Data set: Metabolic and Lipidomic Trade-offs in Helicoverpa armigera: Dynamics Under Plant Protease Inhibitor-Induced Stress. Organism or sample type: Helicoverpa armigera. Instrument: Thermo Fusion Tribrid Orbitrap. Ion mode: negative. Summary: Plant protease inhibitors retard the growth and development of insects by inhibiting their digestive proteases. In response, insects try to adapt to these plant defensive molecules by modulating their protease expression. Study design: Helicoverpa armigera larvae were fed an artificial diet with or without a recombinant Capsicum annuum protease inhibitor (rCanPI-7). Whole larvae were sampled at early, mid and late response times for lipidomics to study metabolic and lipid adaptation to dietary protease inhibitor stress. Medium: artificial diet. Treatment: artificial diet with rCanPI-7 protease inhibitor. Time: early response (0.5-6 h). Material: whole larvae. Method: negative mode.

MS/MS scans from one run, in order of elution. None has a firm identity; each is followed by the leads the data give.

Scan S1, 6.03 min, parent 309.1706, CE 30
>70%: 104.954
30-70%: 152.084 [C9H12O2-•]; 209.154 [C13H21O2-]; 291.197; 309.174 [C17H25O5- (precursor)]
10-30%: 99.008 [C4H3O3-]; 126.905; 137.097 [C9H13O-]; 171.102 [C9H15O3-]; 247.207
Result: Ion formula probably C17H25O5-. A better scan would help confirm this. The spectrum may be mixed.

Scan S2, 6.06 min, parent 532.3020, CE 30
>70%: 464.315
30-70%: 148.835
10-30%: 196.038
<10%: 78.959 [O3P-]; 101.976; 191.946; 264.722; 274.697
Result: A weak lead: LPE O-18:1, C23H48NO6P, [M-H+HCOONa]-. This ion alone may not settle the call.

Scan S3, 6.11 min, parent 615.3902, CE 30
>70%: 597.379 [C36H53O7- (loss of H2O)]
30-70%: 555.370 [C34H51O6- (loss of C2H4O2)]
10-30%: 90.119; 179.940; 182.955; 232.202; 281.174 [C16H25O4-]; 287.092 [C16H15O5-]; 292.973; 555.157
Result: Ion formula probably C36H55O8-.

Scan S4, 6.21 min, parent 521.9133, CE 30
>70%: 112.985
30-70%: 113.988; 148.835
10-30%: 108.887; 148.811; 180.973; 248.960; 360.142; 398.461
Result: Reads as inorganic or metal-containing ion.

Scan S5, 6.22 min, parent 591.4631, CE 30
>70%: 591.463 [C36H63O6- (precursor)]
10-30%: 295.228 [C18H31O3-]; 573.453 [C36H61O5- (loss of H2O)]
<10%: 112.985; 160.915; 211.134 [C12H19O3-]; 225.151 [C13H21O3-]; 289.868; 358.747; 531.055
Result: Ion formula probably C36H63O6-. A better scan would help confirm this.

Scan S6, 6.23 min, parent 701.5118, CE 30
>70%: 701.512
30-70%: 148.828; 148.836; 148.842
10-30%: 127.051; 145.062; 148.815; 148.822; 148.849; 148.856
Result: Not annotated.

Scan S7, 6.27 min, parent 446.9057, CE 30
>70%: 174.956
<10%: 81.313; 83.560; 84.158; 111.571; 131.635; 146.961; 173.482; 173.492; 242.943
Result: Reads as inorganic or metal-containing ion. A better scan would help confirm this.

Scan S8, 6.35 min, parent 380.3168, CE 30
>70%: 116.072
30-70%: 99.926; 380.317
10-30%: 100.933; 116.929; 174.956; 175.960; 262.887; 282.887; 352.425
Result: Ion formula probably C23H42NO3-. A better scan would help confirm this. Much of the strong signal is not assigned to this ion. The spectrum may be mixed.

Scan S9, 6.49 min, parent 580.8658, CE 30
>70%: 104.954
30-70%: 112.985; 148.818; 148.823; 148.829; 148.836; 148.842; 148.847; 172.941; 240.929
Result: Reads as inorganic or metal-containing ion.

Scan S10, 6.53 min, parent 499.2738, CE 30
>70%: 499.274 [C26H43O7S- (precursor)]
30-70%: 283.264 [C18H35O2-]
<10%: 79.957; 80.965; 215.002; 419.317
Result: Ion formula probably C26H43O7S-.

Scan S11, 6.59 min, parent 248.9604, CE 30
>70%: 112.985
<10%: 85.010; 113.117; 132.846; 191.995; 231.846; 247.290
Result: Reads as inorganic or metal-containing ion.

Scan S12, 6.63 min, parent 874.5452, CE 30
>70%: 279.233 [C18H31O2-]
10-30%: 291.197 [C18H27O3-]; 327.124 [C19H19O5-]; 351.207 [C20H32O3P-]; 407.683; 445.689; 698.475 [C38H69NO8P-]; 743.731; 828.241
<10%: 249.100
Result: Ion formula probably C45H81NO13P-.

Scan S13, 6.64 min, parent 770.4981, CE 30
>70%: 279.233 [C18H31O2-]
30-70%: 311.223 [C18H31O4-]
10-30%: 133.907; 147.088; 270.247; 328.731; 369.061; 406.082; 420.468; 541.499 [C37H65O2-]
Result: Likely formula C41H74NO10P ([M-H]-, ion C41H73NO10P-).

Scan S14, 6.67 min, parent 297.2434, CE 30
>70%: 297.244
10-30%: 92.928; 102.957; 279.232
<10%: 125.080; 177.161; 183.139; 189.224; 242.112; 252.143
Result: Ion formula C18H33O3-; adduct and structure open.

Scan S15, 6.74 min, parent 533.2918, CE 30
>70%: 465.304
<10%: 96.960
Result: Likely formula C27H46O4S ([M-H+HCOONa]-, ion C28H46NaO6S-). Likely class: Steroids and steroid derivatives. This ion alone may not settle the call.
